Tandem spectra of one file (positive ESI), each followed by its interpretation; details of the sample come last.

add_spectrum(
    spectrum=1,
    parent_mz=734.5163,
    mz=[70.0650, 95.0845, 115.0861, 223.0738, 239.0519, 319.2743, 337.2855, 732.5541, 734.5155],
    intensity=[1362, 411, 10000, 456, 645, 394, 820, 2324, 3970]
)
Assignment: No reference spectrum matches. No confident formula. Fragments with one fitting formula: 115.0861 C5H11N2O+, 70.0650 C4H8N+. Elutes at 20.1 min.

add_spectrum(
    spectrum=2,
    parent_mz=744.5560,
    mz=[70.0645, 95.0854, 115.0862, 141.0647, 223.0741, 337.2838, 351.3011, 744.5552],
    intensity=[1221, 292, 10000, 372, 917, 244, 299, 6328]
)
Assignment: Tentative composition C41H79NO8P+. A better scan would help confirm this. Some main peaks are unassigned, so the spectrum may be mixed. Elutes at 20.2 min.

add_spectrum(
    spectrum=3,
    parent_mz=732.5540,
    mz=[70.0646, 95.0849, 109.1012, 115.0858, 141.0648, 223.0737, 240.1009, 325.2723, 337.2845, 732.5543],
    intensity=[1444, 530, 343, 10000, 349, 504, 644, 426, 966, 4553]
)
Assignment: Ion formula C40H79NO8P+; adduct and structure open. A better scan would help confirm this. Some main peaks are unassigned, so the spectrum may be mixed. Elutes at 20.2 min.

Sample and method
Organism: Vibrio
MS platform: impact II
Sample: strain: Of-T6-21; medium: agar; extract: Lyophilized
Project: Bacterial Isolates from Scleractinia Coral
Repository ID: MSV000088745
